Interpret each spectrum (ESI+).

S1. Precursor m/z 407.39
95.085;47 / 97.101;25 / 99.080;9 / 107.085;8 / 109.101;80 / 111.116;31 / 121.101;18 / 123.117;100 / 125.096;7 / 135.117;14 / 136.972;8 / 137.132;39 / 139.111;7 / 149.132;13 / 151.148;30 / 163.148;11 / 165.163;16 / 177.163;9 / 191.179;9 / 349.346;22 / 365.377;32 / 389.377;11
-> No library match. Formula: undetermined. Small ions: 165.163 C12H21+, 163.148 C12H19+, 151.148 C11H19+, 149.132 C11H17+, 137.132 C10H17+, 135.117 C10H15+, 125.096 C8H13O+, 123.117 C9H15+, 121.101 C9H13+, 111.116 C8H15+, 109.101 C8H13+, 107.085 C8H11+, 97.101 C7H13+, 95.085 C7H11+. RT = 35.1 min

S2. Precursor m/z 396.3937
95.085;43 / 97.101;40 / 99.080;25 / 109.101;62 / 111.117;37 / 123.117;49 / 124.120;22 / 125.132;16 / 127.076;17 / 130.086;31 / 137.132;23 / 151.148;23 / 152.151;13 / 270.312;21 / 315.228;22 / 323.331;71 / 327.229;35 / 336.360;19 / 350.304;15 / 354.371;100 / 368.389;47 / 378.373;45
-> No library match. Formula: undetermined. Small ions: 151.148 C11H19+, 137.132 C10H17+, 130.086 C6H12NO2+, 127.076 C7H11O2+, 125.132 C9H17+, 123.117 C9H15+, 111.117 C8H15+, 109.101 C8H13+, 97.101 C7H13+, 95.085 C7H11+. RT = 35.6 min

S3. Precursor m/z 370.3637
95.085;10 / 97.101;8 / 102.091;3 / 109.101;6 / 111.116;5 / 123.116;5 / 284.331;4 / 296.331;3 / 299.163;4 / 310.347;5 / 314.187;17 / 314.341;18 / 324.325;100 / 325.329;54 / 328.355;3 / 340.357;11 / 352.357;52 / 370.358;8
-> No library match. Formula: undetermined. Small ions: 109.101 C8H13+, 97.101 C7H13+, 95.085 C7H11+. RT = 35.6 min

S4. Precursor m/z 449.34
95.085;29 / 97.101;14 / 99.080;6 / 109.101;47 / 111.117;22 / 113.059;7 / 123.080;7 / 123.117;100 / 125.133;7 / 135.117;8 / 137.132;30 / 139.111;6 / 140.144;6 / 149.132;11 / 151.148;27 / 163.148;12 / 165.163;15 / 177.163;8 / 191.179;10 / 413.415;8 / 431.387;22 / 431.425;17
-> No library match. Formula: undetermined. Small ions: 165.163 C12H21+, 163.148 C12H19+, 151.148 C11H19+, 149.132 C11H17+, 139.111 C9H15O+, 137.132 C10H17+, 135.117 C10H15+, 123.117 C9H15+, 123.080 C8H11O+, 113.059 C6H9O2+, 111.117 C8H15+, 109.101 C8H13+, 97.101 C7H13+, 95.085 C7H11+. RT = 35.6 min

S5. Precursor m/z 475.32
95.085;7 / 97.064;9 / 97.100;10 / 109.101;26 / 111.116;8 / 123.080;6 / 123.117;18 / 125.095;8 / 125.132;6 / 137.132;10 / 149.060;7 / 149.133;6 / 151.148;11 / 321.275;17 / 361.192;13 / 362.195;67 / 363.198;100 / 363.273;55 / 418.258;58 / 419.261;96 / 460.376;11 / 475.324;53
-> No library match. Formula: undetermined. Small ions: 151.148 C11H19+, 149.133 C11H17+, 137.132 C10H17+, 125.132 C9H17+, 123.117 C9H15+, 123.080 C8H11O+, 111.116 C8H15+, 109.101 C8H13+, 97.100 C7H13+, 95.085 C7H11+. RT = 35.8 min

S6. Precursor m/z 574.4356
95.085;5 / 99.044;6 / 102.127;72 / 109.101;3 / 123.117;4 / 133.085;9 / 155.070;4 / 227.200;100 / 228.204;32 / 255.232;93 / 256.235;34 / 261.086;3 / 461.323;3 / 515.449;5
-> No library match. Formula: undetermined. Small ions: 102.127 C6H16N+, 99.044 C5H7O2+, 95.085 C7H11+. RT = 35.8 min

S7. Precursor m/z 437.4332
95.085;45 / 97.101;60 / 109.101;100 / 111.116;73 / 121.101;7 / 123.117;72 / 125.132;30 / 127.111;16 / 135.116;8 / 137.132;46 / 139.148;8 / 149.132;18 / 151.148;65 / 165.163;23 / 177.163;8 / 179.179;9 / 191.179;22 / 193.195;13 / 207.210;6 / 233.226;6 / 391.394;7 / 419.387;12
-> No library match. Formula: undetermined. Small ions: 165.163 C12H21+, 151.148 C11H19+, 149.132 C11H17+, 139.148 C10H19+, 137.132 C10H17+, 135.116 C10H15+, 127.111 C8H15O+, 125.132 C9H17+, 123.117 C9H15+, 121.101 C9H13+, 111.116 C8H15+, 109.101 C8H13+, 97.101 C7H13+, 95.085 C7H11+. RT = 36.2 min

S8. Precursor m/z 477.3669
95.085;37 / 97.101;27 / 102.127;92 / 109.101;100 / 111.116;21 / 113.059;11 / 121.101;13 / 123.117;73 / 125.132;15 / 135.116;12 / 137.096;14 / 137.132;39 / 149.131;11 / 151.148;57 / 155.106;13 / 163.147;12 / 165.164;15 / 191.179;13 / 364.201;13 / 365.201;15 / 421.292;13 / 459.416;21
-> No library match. Formula: undetermined. Small ions: 165.164 C12H21+, 163.147 C12H19+, 155.106 C9H15O2+, 151.148 C11H19+, 149.131 C11H17+, 137.132 C10H17+, 137.096 C9H13O+, 135.116 C10H15+, 125.132 C9H17+, 123.117 C9H15+, 121.101 C9H13+, 111.116 C8H15+, 109.101 C8H13+, 102.127 C6H16N+, 97.101 C7H13+, 95.085 C7H11+. RT = 36.2 min

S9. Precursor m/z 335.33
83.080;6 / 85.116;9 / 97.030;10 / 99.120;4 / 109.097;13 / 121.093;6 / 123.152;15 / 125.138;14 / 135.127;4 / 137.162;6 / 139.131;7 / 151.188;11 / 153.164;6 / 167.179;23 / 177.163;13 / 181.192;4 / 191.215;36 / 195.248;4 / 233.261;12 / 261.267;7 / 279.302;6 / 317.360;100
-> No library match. Formula: undetermined. Small ions: 167.179 C12H23+, 153.164 C11H21+. RT = 36.2 min

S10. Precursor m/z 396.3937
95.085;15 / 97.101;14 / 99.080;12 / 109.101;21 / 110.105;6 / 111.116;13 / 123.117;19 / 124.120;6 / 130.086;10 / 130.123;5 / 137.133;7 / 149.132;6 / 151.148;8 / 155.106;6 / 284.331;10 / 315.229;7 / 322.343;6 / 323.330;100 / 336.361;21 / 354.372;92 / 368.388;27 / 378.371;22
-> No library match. Formula: undetermined. Small ions: 151.148 C11H19+, 149.132 C11H17+, 137.133 C10H17+, 130.123 C7H16NO+, 130.086 C6H12NO2+, 123.117 C9H15+, 111.116 C8H15+, 109.101 C8H13+, 97.101 C7H13+, 95.085 C7H11+. RT = 36.6 min

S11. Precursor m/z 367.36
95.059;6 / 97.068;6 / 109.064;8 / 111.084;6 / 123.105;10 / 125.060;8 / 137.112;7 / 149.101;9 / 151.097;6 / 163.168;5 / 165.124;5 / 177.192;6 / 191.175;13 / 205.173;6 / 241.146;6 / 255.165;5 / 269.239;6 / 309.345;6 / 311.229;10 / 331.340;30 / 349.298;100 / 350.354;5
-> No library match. Formula: undetermined. Small ions: 125.060 C7H9O2+, 109.064 C7H9O+. RT = 36.8 min

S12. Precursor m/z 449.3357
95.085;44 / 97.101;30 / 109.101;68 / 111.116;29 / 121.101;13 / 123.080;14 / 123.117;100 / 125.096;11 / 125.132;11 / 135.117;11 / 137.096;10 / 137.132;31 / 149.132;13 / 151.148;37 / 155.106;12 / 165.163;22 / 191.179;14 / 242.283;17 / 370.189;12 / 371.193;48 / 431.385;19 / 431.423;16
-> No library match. Formula: undetermined. Small ions: 165.163 C12H21+, 151.148 C11H19+, 149.132 C11H17+, 137.132 C10H17+, 137.096 C9H13O+, 135.117 C10H15+, 125.132 C9H17+, 123.117 C9H15+, 123.080 C8H11O+, 121.101 C9H13+, 111.116 C8H15+, 109.101 C8H13+, 97.101 C7H13+, 95.085 C7H11+. RT = 36.8 min

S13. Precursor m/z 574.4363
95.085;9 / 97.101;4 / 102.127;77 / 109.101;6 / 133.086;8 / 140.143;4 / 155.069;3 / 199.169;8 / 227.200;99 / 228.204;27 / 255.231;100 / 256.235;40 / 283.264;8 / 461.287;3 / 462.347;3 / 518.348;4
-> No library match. Formula: undetermined. Small ions: 133.086 C6H13O3+, 109.101 C8H13+, 102.127 C6H16N+, 95.085 C7H11+. RT = 36.9 min

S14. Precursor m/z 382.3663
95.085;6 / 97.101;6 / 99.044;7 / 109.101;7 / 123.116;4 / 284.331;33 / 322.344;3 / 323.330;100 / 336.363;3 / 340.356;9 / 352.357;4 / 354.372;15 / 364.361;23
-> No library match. Formula: undetermined. Small ions: 109.101 C8H13+, 99.044 C5H7O2+, 97.101 C7H13+, 95.085 C7H11+. RT = 37.5 min

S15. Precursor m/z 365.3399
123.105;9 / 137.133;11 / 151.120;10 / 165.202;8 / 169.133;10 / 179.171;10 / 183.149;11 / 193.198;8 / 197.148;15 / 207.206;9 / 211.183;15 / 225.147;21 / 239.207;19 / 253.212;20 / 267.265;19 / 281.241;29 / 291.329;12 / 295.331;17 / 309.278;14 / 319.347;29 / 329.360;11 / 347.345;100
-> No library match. Formula: undetermined. RT = 37.7 min

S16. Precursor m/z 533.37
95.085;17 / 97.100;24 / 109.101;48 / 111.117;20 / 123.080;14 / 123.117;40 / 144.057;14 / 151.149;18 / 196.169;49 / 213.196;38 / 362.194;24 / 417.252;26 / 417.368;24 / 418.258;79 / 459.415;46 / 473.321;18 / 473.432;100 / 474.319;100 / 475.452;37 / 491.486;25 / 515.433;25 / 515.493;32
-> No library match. Formula: undetermined. Small ions: 123.117 C9H15+, 111.117 C8H15+, 109.101 C8H13+, 97.100 C7H13+, 95.085 C7H11+. RT = 37.8 min

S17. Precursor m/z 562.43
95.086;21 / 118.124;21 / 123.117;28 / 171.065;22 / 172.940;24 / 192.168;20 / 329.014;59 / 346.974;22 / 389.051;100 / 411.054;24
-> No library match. Formula: undetermined. Small ions: 123.117 C9H15+, 95.086 C7H11+. RT = 38.0 min

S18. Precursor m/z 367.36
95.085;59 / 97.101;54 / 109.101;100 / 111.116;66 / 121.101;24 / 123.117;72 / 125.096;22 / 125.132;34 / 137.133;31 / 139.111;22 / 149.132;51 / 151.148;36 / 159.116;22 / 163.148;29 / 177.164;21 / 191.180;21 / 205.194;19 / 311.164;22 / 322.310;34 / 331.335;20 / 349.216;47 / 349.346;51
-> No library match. Formula: undetermined. Small ions: 163.148 C12H19+, 159.116 C12H15+, 151.148 C11H19+, 149.132 C11H17+, 137.133 C10H17+, 125.132 C9H17+, 123.117 C9H15+, 121.101 C9H13+, 111.116 C8H15+, 109.101 C8H13+, 97.101 C7H13+, 95.085 C7H11+. RT = 38.1 min

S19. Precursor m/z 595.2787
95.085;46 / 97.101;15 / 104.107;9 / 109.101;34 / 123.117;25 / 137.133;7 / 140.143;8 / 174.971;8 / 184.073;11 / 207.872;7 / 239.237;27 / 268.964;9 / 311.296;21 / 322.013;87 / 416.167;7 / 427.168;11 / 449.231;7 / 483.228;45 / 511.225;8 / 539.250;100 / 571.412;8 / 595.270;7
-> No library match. Formula: undetermined. Small ions: 140.143 C9H18N+, 137.133 C10H17+, 123.117 C9H15+, 109.101 C8H13+, 104.107 C5H14NO+, 97.101 C7H13+, 95.085 C7H11+. RT = 38.2 min

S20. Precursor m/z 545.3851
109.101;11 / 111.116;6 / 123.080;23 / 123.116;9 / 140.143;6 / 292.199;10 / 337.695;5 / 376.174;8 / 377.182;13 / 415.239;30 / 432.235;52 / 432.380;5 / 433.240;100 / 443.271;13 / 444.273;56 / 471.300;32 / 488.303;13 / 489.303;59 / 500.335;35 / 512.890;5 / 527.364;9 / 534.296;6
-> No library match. Formula: undetermined. Small ions: 140.143 C9H18N+, 123.116 C9H15+, 123.080 C8H11O+, 111.116 C8H15+, 109.101 C8H13+. RT = 38.3 min

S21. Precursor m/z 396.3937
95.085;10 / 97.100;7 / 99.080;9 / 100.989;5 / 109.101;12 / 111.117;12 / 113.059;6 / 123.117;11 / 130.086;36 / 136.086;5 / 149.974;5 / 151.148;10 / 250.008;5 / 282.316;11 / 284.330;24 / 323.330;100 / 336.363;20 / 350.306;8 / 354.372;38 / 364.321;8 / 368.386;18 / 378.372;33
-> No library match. Formula: undetermined. Small ions: 151.148 C11H19+, 136.086 C7H10N3+, 130.086 C6H12NO2+, 123.117 C9H15+, 111.117 C8H15+, 109.101 C8H13+, 97.100 C7H13+, 95.085 C7H11+. RT = 38.7 min

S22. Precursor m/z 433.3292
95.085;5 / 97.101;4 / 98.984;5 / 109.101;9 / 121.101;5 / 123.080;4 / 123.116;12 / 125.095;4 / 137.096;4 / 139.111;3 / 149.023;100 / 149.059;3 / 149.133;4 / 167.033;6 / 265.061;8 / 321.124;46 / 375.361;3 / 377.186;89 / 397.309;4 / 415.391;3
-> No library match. Formula: undetermined. Small ions: 123.116 C9H15+, 109.101 C8H13+, 95.085 C7H11+. RT = 38.7 min

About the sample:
Species: Homo sapiens
Mass spectrometer: LTQ Orbitrap Velos
Study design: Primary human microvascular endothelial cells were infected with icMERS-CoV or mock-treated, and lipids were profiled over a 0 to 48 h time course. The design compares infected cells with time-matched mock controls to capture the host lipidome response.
Run details: method: lipidomics, positive mode, HSS T3 column, LTQ Orbitrap Velos; treatment: icMERS-CoV infection; extract: MPLEx chloroform phase (lipids); material: primary human microvascular endothelial cells; time: 36 h
Dataset: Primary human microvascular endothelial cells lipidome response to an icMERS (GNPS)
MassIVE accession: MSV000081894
